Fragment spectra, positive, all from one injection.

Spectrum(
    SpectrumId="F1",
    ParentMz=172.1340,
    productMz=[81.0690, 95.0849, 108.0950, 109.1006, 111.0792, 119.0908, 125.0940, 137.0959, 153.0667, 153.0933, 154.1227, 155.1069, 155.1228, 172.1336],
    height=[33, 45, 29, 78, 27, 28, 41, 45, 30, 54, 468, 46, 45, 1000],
    ion=["C6H9+", "C7H11+", "", "C8H13+", "", "", "", "C9H13O+", "", "", "C9H16NO+", "C9H15O2+", "", "precursor"]
)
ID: Tentatively gabapentin, NCC1(CC(=O)O)CCCCC1 (C9H17NO2, [M+H]+). (p = 0.55). RT 184 s.
Chance of each structure for C9H17NO2 [M+H]+: gabapentin, NCC1(CC(=O)O)CCCCC1, p=55% | 8-amino-2-methyloct-2-enoic acid, CC(=CCCCCCN)C(=O)O, p=7% | other, p=38%

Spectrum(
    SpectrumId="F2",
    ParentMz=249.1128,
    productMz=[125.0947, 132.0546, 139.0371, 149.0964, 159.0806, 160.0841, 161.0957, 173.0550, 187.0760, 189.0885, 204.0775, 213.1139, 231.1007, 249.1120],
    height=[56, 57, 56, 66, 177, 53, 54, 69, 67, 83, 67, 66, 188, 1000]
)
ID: Ion formula C14H17O4+; adduct and structure open. RT 184 s.

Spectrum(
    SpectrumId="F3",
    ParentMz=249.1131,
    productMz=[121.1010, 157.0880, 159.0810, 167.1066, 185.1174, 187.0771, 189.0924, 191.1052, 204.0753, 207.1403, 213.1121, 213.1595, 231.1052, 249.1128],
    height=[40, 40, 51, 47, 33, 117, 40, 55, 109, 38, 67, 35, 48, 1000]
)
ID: Best ion formula, uncertain: C14H17O4+. RT 186 s.

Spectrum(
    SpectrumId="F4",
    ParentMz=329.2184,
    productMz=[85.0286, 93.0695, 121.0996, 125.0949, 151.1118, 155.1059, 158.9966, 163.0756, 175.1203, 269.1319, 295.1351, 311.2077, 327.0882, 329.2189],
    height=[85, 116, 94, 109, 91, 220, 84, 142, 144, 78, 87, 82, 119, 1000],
    ion=["C4H5O2+", "C7H9+", "", "", "C10H15O+", "C9H15O2+", "", "C10H11O2+", "", "", "", "C15H27N4O3+", "", "precursor"]
)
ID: Best ion formula, uncertain: C15H29N4O4+. A better scan would help confirm this. (p = 0.79). RT 186 s.

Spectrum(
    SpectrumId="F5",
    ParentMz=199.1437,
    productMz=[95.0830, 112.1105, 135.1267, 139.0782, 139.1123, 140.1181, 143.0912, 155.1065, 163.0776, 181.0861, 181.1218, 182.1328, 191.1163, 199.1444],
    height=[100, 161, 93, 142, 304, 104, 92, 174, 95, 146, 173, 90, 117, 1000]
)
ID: Best ion formula, uncertain: C10H19N2O2+. A better scan would help confirm this. RT 186 s.

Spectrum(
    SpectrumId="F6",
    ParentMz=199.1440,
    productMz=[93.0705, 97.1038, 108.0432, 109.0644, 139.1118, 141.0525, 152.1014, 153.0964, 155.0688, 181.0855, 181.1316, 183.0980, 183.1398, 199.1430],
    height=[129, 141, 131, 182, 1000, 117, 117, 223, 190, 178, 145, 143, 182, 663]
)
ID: Likely formula C10H18N2O2 ([M+H]+, ion C10H19N2O2+). RT 188 s.

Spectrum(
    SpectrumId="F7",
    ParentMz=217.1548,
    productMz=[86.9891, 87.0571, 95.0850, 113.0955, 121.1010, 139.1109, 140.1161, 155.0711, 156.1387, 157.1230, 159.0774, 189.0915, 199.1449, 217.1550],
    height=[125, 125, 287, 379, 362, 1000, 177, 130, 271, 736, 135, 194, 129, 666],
    ion=["", "", "C7H11+", "C7H13O+", "C9H13+", "C9H15O+", "", "", "C9H18NO+", "C9H17O2+", "C6H11N2O3+", "", "C10H19N2O2+", "precursor"]
)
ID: Best ion formula, uncertain: C10H21N2O3+. (p = 0.72). RT 189 s.

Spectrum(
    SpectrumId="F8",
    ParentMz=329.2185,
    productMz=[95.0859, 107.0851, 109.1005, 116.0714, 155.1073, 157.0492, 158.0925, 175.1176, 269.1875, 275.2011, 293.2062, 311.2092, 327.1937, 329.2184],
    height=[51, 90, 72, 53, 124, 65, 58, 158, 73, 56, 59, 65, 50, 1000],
    ion=["C7H11+", "C8H11+", "C8H13+", "C5H10NO2+", "C9H15O2+", "C7H9O4+", "C6H12N3O2+", "", "C14H25N2O3+", "", "", "C15H27N4O3+", "", "precursor"]
)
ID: Best ion formula, uncertain: C15H29N4O4+. (p = 0.81). RT 189 s.
Chance of each structure for C15H28N4O4 [M+H]+: CC(=O)CCCCCCC(=O)NC(CCCN=C(N)N)C(=O)O, p=10% | other, p=90%

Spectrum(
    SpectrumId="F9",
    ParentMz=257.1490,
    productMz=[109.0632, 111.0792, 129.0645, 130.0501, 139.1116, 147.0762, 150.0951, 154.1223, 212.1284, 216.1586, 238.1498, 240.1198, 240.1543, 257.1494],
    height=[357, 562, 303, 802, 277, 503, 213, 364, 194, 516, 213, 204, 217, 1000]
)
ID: Best ion formula, uncertain: C12H21N2O4+. A better scan would help confirm this. RT 189 s.

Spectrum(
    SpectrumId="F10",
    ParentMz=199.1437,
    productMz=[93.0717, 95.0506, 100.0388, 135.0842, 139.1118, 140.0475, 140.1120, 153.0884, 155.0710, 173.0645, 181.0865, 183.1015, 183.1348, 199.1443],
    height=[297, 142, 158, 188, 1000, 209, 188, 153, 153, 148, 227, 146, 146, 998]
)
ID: Best ion formula, uncertain: C10H19N2O2+. A better scan would help confirm this. RT 190 s.

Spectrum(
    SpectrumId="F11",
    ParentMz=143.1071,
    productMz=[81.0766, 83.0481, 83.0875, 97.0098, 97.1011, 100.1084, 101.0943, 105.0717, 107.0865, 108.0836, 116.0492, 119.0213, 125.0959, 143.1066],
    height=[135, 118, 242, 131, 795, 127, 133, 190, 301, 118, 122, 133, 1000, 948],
    ion=["", "C5H7O+", "", "", "C7H13+", "", "", "", "C8H11+", "", "", "", "C8H13O+", "precursor"]
)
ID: Likely formula C8H14O2 ([M+H]+, ion C8H15O2+). A better scan would help confirm this. (p = 0.92). RT 190 s.
Chance of each structure for C8H14O2 [M+H]+: gamma-Octanolactone, CCCCC1CCC(=O)O1, p=9% | 3,6-Octanedione, CCC(=O)CCC(=O)CC, p=4% | 6-methylheptane-2,5-dione, CC(=O)CCC(=O)C(C)C, p=3% | 3-methylheptane-2,6-dione, CC(=O)CCC(C)C(C)=O, p=3% | 2,5-Octanedione, CCCC(=O)CCC(C)=O, p=3% | other, p=78%

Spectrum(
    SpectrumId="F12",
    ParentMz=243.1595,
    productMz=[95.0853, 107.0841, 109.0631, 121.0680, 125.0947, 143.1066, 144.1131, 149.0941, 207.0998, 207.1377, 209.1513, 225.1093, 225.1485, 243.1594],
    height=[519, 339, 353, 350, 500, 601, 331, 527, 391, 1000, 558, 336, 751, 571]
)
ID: Best ion formula, uncertain: C13H23O4+. A better scan would help confirm this. RT 190 s.

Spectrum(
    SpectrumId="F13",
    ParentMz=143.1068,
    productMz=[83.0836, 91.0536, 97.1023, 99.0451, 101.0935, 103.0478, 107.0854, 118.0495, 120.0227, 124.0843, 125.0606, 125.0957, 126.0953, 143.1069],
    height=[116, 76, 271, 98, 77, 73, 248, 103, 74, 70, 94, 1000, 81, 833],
    ion=["", "C7H7+", "", "C5H7O2+", "", "", "C8H11+", "", "", "", "", "C8H13O+", "", "precursor"]
)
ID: Likely formula C8H14O2 ([M+H]+, ion C8H15O2+). Likely class: Lactones. A better scan would help confirm this. (p = 0.80). RT 191 s.
Chance of each structure for C8H14O2 [M+H]+: gamma-Octanolactone, CCCCC1CCC(=O)O1, p=17% | CCCC1CCCC(=O)O1, p=13% | 4,6-dimethyloxepan-2-one, CC1COC(=O)CC(C)C1, p=11% | other, p=59%

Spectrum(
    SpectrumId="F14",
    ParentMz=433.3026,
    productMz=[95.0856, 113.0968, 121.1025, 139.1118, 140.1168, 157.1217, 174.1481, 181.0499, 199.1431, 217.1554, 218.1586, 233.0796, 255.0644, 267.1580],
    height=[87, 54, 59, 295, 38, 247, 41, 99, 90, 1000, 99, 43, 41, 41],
    ion=["C7H11+", "C7H13O+", "", "C9H15O+", "", "C9H17O2+", "C9H20NO2+", "", "C10H19N2O2+", "C10H21N2O3+", "", "", "", ""]
)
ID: Best ion formula, uncertain: C20H41N4O6+. (p = 0.54). RT 193 s.

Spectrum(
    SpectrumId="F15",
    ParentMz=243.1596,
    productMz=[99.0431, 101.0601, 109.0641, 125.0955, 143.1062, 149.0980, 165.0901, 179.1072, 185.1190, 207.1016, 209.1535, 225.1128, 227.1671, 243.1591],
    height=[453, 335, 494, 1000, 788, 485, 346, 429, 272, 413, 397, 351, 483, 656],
    ion=["C5H7O2+", "C5H9O2+", "C7H9O+", "C8H13O+", "C8H15O2+", "", "C10H13O2+", "C11H15O2+", "", "", "", "", "", "precursor"]
)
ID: Best ion formula, uncertain: C13H23O4+. (p = 0.81). RT 193 s.

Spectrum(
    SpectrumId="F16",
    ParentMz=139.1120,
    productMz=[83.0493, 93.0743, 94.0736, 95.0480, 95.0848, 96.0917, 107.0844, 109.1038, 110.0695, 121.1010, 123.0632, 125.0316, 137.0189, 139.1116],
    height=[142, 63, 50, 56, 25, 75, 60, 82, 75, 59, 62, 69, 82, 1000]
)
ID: Likely formula C9H14O ([M+H]+, ion C9H15O+). RT 194 s.

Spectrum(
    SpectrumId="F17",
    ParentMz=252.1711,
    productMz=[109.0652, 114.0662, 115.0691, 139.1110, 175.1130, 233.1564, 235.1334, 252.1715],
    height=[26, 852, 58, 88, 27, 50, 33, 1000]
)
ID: Candidate ion formulas, none certain: C13H22N3O2+ (49% of fragment height). RT 194 s.

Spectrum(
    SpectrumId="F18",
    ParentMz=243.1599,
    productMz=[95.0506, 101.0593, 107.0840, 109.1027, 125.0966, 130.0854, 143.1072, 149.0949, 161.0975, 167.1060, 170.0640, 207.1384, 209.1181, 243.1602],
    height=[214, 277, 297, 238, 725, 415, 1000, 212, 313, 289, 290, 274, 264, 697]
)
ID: Best ion formula, uncertain: C13H23O4+. RT 195 s.

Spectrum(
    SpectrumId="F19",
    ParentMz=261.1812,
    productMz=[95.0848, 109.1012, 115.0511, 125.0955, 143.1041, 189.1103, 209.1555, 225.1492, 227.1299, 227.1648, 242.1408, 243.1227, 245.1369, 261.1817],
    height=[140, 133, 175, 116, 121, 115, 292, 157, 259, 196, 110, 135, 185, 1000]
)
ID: Fragments with one fitting formula: 109.1012 C8H13+, 95.0848 C7H11+. RT 195 s.

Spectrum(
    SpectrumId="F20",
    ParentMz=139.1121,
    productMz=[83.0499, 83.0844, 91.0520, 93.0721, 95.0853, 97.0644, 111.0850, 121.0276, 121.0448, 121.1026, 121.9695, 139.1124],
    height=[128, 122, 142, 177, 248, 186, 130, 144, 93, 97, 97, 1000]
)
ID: Likely formula C9H14O ([M+H]+, ion C9H15O+). RT 197 s.

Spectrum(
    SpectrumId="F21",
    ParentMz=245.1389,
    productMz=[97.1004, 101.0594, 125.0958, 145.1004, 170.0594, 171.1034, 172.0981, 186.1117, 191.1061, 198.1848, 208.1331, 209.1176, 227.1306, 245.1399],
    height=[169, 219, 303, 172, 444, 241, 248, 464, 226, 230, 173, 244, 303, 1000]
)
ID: Precursor loses 2 H2O to 209.1176, 3 H2O to 191.1061. Fragments with one fitting formula: 97.1004 C7H13+. RT 198 s.

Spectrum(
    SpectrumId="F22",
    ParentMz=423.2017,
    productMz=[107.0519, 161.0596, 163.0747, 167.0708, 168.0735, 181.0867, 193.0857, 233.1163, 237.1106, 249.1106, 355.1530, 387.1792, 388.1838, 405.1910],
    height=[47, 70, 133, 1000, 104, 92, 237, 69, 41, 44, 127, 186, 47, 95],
    ion=["", "C10H9O2+", "C10H11O2+", "C9H11O3+", "", "C10H13O3+", "C11H13O3+", "C14H17O3+", "C13H17O4+", "C14H17O4+", "C21H23O5+", "C22H27O6+", "", "C22H29O7+"]
)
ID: Tentatively 5,5'-Dimethoxysecoisolariciresinol, COc1cc(CC(CO)C(CO)Cc2cc(OC)c(O)c(OC)c2)cc(OC)c1O (C22H30O8, [M+H]+). Likely class: Dibenzylbutane lignans. (p = 0.57). RT 200 s.
Chance of each structure for C22H30O8 [M+H]+: 5,5'-Dimethoxysecoisolariciresinol, COc1cc(CC(CO)C(CO)Cc2cc(OC)c(O)c(OC)c2)cc(OC)c1O, p=57% | other, p=43%

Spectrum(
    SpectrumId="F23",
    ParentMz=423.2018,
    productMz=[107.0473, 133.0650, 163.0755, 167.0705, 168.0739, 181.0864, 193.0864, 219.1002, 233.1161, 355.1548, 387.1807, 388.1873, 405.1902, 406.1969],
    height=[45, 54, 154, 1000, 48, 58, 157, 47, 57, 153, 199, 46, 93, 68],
    ion=["", "C9H9O+", "C10H11O2+", "C9H11O3+", "", "C10H13O3+", "C11H13O3+", "C13H15O3+", "C14H17O3+", "C21H23O5+", "C22H27O6+", "", "C22H29O7+", ""]
)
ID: Tentatively 5,5'-Dimethoxysecoisolariciresinol, COc1cc(CC(CO)C(CO)Cc2cc(OC)c(O)c(OC)c2)cc(OC)c1O (C22H30O8, [M+H]+). (p = 0.57). RT 200 s.
Chance of each structure for C22H30O8 [M+H]+: 5,5'-Dimethoxysecoisolariciresinol, COc1cc(CC(CO)C(CO)Cc2cc(OC)c(O)c(OC)c2)cc(OC)c1O, p=57% | other, p=43%

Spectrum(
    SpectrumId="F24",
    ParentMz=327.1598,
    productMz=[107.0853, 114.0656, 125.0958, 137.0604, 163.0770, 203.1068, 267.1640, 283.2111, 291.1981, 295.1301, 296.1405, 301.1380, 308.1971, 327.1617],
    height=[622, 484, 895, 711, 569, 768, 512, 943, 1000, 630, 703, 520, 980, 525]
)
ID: Likely formula C20H22O4 ([M+H]+, ion C20H23O4+). Much of the strong signal is not assigned to this ion. RT 201 s.

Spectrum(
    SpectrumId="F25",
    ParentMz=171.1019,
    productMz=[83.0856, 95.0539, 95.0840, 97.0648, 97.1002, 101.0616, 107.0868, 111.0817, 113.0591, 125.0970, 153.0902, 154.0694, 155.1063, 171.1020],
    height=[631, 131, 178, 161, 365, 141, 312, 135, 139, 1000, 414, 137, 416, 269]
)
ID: Ion formula C9H15O3+; adduct and structure open. RT 203 s.

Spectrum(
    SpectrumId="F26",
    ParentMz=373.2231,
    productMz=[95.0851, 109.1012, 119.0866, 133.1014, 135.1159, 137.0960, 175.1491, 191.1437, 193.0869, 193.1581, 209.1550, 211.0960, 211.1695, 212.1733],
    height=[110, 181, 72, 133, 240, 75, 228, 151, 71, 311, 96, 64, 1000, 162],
    ion=["C7H11+", "C8H13+", "C9H11+", "C10H13+", "C10H15+", "C9H13O+", "C13H19+", "C13H19O+", "C11H13O3+", "C13H21O+", "C13H21O2+", "C11H15O4+", "C13H23O2+", ""]
)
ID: [M+H]+ of C19H32O7; a weak lead is CC1=C(CCC(C)OC2OC(CO)C(O)C(O)C2O)C(C)(C)CC(=O)C1 or something close to it. Likely class: Fatty Acyls. (p = 0.53). RT 206 s.
Chance of each structure for C19H32O7 [M+H]+: CC1=C(CCC(C)OC2OC(CO)C(O)C(O)C2O)C(C)(C)CC(=O)C1, p=53% | other, p=47%

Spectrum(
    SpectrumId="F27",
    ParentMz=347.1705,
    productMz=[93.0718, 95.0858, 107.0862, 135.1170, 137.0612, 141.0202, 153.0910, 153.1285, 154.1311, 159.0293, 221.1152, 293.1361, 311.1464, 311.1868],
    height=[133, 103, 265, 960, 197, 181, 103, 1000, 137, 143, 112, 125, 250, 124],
    ion=["", "C7H11+", "C8H11+", "C10H15+", "", "", "C9H13O2+", "C10H17O+", "", "C6H7O5+", "", "", "", ""]
)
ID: Best ion formula, uncertain: C16H27O8+. (p = 0.79). RT 208 s.

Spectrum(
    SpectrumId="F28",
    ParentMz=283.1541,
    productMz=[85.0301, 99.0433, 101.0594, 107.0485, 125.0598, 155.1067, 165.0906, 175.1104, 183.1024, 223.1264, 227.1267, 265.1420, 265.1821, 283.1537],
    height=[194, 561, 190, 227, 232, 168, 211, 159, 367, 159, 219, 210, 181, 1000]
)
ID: Likely formula C15H22O5 ([M+H]+, ion C15H23O5+). RT 209 s.

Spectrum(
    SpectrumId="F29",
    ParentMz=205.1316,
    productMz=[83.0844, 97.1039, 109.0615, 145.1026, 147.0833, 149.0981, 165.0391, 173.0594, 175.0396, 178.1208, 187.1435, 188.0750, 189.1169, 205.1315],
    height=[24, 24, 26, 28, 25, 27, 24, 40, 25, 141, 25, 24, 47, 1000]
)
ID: Ion formula C10H18N2NaO+; adduct and structure open. A better scan would help confirm this. RT 210 s.

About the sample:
Listed for the study as a whole: Homo sapiens, environmental samples
Acquired on: maXis
Preparation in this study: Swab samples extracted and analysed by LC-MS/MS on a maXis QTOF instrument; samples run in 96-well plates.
Sample metadata: material: house floor surface
Study: Amazon skin and environmental samples
Tags: Amazon, skin, environment
Repository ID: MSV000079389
